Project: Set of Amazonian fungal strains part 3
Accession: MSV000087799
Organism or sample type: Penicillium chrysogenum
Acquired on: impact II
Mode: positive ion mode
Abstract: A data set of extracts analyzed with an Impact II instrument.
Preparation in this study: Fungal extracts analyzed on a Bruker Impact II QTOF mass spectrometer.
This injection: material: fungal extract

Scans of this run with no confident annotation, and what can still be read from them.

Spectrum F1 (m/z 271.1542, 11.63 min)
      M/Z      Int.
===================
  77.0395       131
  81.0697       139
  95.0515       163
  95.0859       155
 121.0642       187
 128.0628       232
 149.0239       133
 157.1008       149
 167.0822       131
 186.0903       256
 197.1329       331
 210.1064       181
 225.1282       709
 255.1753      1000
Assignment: Tentative composition C14H23O5+. May be an in-source fragment. Much of the strong signal is not assigned to this ion.

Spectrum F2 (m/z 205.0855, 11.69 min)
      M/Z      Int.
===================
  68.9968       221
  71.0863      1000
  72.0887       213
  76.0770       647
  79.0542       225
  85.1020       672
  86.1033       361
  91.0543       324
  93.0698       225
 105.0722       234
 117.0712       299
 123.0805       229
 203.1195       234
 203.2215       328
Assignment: Tentative composition C12H13O3+. Much of the strong signal is not assigned to this ion.

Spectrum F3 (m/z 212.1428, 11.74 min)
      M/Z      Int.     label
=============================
  65.0387        55   C5H5+
  70.0651        48  C4H8N+
  91.0548       109   C7H7+
  92.0496       134  C6H6N+
  93.0577       227 C6H7N+•
  94.0656        44  C6H8N+
 103.0544       165   C8H7+
 119.0734        51
 120.0809      1000 C8H10N+ loss of C7H8
 121.0843        79
 135.1055       101
 167.0724        42
 170.0970       135 C12H12N+ loss of C3H6
 212.1439       844 C15H18N+ precursor
Assignment: Tentatively N-phenyl-4-propan-2-ylaniline, CC(C)c1ccc(Nc2ccccc2)cc1 (C15H17N, [M+H]+). Class: Benzene and substituted derivatives.
Ranked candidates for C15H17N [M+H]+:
N-phenyl-4-propan-2-ylaniline, CC(C)c1ccc(Nc2ccccc2)cc1 64%
not listed 36%

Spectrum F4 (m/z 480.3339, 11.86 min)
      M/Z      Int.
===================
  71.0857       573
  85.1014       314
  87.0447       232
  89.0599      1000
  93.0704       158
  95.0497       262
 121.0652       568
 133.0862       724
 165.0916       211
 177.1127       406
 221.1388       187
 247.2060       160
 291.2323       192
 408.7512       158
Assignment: Small ions: 133.0862 C6H13O3+, 121.0652 C8H9O+, 95.0497 C6H7O+, 93.0704 C7H9+, 89.0599 C4H9O2+, 87.0447 C4H7O2+, 85.1014 C6H13+, 71.0857 C5H11+. Possible markers: 133.0862 (polyethylene glycol unit), 89.0599 (polyethylene glycol unit).

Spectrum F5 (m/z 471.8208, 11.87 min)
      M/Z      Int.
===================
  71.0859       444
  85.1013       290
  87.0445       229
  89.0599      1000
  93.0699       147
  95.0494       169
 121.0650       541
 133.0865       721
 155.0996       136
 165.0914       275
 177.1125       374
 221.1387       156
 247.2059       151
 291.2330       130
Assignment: Small ions: 133.0865 C6H13O3+, 95.0494 C6H7O+, 93.0699 C7H9+, 89.0599 C4H9O2+, 87.0445 C4H7O2+, 85.1013 C6H13+, 71.0859 C5H11+. Possible markers: 133.0865 (polyethylene glycol unit), 89.0599 (polyethylene glycol unit).

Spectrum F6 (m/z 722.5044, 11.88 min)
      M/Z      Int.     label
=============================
  71.0858        34  C5H11+
  87.0443        32 C4H7O2+
  89.0598       214 C4H9O2+
 121.0650        43  C8H9O+
 133.0862       116 C6H13O3+
 147.0808        31 C10H11O+
 165.0913        26 C10H13O2+
 177.1125        20 C8H17O4+
 247.2059       134 C17H27O+
 248.2097        20
 291.2320        62 C19H31O2+
 705.4791        98 C37H69O12+ loss of NH3
 706.4828        32
 722.5053      1000 C37H72NO12+ precursor
Assignment: [M+NH4]+ of C37H68O12; a weak lead is CCCCCCCCCc1ccc(OCCOCCOCCOCCOCCOCCOCCOCCOCCOCCOCCO)cc1 or something close to it.
Ranked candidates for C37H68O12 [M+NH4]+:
CCCCCCCCCc1ccc(OCCOCCOCCOCCOCCOCCOCCOCCOCCOCCOCCO)cc1 37%
CCCCCCC(C)(C)c1ccc(OCCOCCOCCOCCOCCOCCOCCOCCOCCOCCOCCO)cc1 11%
CCC(C)CCC(CC)c1ccc(OCCOCCOCCOCCOCCOCCOCCOCCOCCOCCOCCO)cc1 6%
not listed 46%

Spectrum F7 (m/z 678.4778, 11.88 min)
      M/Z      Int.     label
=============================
  71.0857        31  C5H11+
  87.0441        18 C4H7O2+
  89.0598       180 C4H9O2+
 121.0650        46  C8H9O+
 133.0860        80 C6H13O3+
 147.0807        24 C10H11O+
 165.0913        18 C10H13O2+
 177.1124        14 C8H17O4+
 247.2059       106 C17H27O+
 248.2096        16
 291.2321        40 C19H31O2+
 661.4521       156 C35H65O11+ loss of NH3
 662.4557        57
 678.4785      1000 C35H68NO11+ precursor
Assignment: [M+NH4]+ of C35H64O11; a weak lead is CCCCCCCCCc1ccc(OCCOCCOCCOCCOCCOCCOCCOCCOCCOCCO)cc1 or something close to it.
Ranked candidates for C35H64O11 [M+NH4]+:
CCCCCCCCCc1ccc(OCCOCCOCCOCCOCCOCCOCCOCCOCCOCCO)cc1 17%
CCCCCCC(C)(C)c1ccc(OCCOCCOCCOCCOCCOCCOCCOCCOCCOCCO)cc1 14%
CC(C)CC(C)CC(C)c1ccc(OCCOCCOCCOCCOCCOCCOCCOCCOCCOCCO)cc1 6%
not listed 63%

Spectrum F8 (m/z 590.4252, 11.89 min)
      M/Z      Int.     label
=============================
  71.0857        52  C5H11+
  89.0599       261
 121.0650        96  C8H9O+
 133.0863       106
 147.0807        41 C10H11O+
 163.1119        27 C11H15O+
 165.0914        27 C10H13O2+
 177.1127        46
 247.2059       111 C17H27O+
 291.2323        57 C19H31O2+
 447.2587        63 C22H39O9+
 573.3995       564 C31H57O9+ loss of NH3
 574.4030       167
 590.4261      1000 C31H60NO9+ precursor
Assignment: [M+NH4]+ of C31H56O9; a weak lead is CCCCCCCCCc1ccc(OCCOCCOCCOCCOCCOCCOCCOCCO)cc1 or something close to it.
Ranked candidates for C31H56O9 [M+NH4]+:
CCCCCCC(C)(C)c1ccc(OCCOCCOCCOCCOCCOCCOCCOCCO)cc1 19%
CCCCCCCCCc1ccc(OCCOCCOCCOCCOCCOCCOCCOCCO)cc1 18%
not listed 63%

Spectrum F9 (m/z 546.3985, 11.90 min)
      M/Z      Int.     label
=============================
  71.0857        95  C5H11+
  89.0597       398
 121.0649       192  C8H9O+
 133.0861       210
 147.0808        54 C10H11O+
 177.1124       122
 221.1389        55
 247.2059       110 C17H27O+
 291.2321       122 C19H31O2+
 335.2585        56
 403.2325       285 C20H35O8+
 529.3735      1000 C29H53O8+ loss of NH3
 530.3766       275
 546.4000       811 C29H56NO8+ precursor
Assignment: [M+NH4]+ of C29H52O8; a weak lead is CCCCCCCCCc1ccc(OCCOCCOCCOCCOCCOCCOCCO)cc1 or something close to it.
Ranked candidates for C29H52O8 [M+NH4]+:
CCCCCCC(C)(C)c1ccc(OCCOCCOCCOCCOCCOCCOCCO)cc1 21%
CCCCCCCCCc1ccc(OCCOCCOCCOCCOCCOCCOCCO)cc1 12%
not listed 67%

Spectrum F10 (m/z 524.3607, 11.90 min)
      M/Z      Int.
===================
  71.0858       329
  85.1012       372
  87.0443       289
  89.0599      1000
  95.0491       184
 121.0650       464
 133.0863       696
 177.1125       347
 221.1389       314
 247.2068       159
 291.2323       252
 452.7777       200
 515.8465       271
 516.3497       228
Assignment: Small ions: 133.0863 C6H13O3+, 89.0599 C4H9O2+, 87.0443 C4H7O2+, 85.1012 C6H13+, 71.0858 C5H11+. Possible markers: 133.0863 (polyethylene glycol unit), 89.0599 (polyethylene glycol unit).

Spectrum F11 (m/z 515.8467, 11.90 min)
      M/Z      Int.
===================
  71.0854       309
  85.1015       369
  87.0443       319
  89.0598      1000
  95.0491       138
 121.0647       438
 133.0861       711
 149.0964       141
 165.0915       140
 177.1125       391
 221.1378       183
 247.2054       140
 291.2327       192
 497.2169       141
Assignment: Small ions: 149.0964 C10H13O+, 89.0598 C4H9O2+, 87.0443 C4H7O2+, 85.1015 C6H13+, 71.0854 C5H11+. Possible markers: 89.0598 (polyethylene glycol unit).

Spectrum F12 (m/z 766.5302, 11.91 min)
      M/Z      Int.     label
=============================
  71.0857        28  C5H11+
  87.0442        27 C4H7O2+
  89.0597       182 C4H9O2+
 121.0649        29  C8H9O+
 133.0861       112 C6H13O3+
 147.0808        22 C10H11O+
 165.0913        19 C10H13O2+
 177.1123        21 C8H17O4+
 247.2058       112 C17H27O+
 248.2092        16
 291.2321        57 C19H31O2+
 749.5051        63 C39H73O13+ loss of NH3
 750.5084        19
 766.5316      1000 C39H76NO13+ precursor
Assignment: [M+NH4]+ of C39H72O13; a weak lead is CCCCCCCCCc1ccc(OCCOCCOCCOCCOCCOCCOCCOCCOCCOCCOCCOCCO)cc1 or something close to it.
Ranked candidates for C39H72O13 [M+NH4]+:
CCCCCCCCCc1ccc(OCCOCCOCCOCCOCCOCCOCCOCCOCCOCCOCCOCCO)cc1 33%
CCCCCCC(C)(C)c1ccc(OCCOCCOCCOCCOCCOCCOCCOCCOCCOCCOCCOCCO)cc1 4%
not listed 63%

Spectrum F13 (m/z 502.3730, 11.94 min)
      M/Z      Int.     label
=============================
  71.0859       115  C5H11+
  89.0599       365
 121.0651       272  C8H9O+
 133.0863       311
 147.0807        55 C10H11O+
 165.0916        90 C10H13O2+
 177.1126       173
 247.2059       102 C17H27O+
 291.2323       169
 359.2068       703 C18H31O7+
 360.2103        99
 485.3476      1000 C27H49O7+ loss of NH3
 486.3511       242
 502.3740       223 C27H52NO7+ precursor
Assignment: [M+NH4]+ of C27H48O7; a weak lead is CCCCCCCCCc1ccc(OCCOCCOCCOCCOCCOCCO)cc1 or something close to it.
Ranked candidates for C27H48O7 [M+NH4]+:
CCCCCCC(C)(C)c1ccc(OCCOCCOCCOCCOCCOCCO)cc1 21%
CCCCCCCCCc1ccc(OCCOCCOCCOCCOCCOCCO)cc1 14%
not listed 65%

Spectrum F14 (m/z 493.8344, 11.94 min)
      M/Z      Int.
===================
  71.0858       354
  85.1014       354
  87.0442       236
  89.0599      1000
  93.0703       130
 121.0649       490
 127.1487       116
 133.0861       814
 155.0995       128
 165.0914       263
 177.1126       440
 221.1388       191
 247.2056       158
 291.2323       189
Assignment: Small ions: 127.1487 C9H19+, 93.0703 C7H9+, 89.0599 C4H9O2+, 87.0442 C4H7O2+, 85.1014 C6H13+, 71.0858 C5H11+. Possible markers: 89.0599 (polyethylene glycol unit).

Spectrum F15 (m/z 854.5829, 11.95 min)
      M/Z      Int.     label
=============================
  71.0857        26  C5H11+
  85.1013        29  C6H13+
  87.0441        39 C4H7O2+
  89.0598       190 C4H9O2+
 121.0651        16  C8H9O+
 133.0860       145 C6H13O3+
 147.0806        16 C10H11O+
 165.0911        16 C10H13O2+
 177.1123        34 C8H17O4+
 247.2058       100 C17H27O+
 248.2093        15
 291.2319        83 C19H31O2+
 837.5580        20 C43H81O15+ loss of NH3
 854.5842      1000 C43H84NO15+ precursor
Assignment: [M+NH4]+ of C43H80O15; a weak lead is CCCCCCCCCc1ccc(OCCOCCOCCOCCOCCOCCOCCOCCOCCOCCOCCOCCOCCOCCO)cc1 or something close to it.
Ranked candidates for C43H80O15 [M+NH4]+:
CCCCCCCCCc1ccc(OCCOCCOCCOCCOCCOCCOCCOCCOCCOCCOCCOCCOCCOCCO)cc1 41%
CCCCCCC(C)(C)c1ccc(OCCOCCOCCOCCOCCOCCOCCOCCOCCOCCOCCOCCOCCOCCO)cc1 19%
not listed 40%
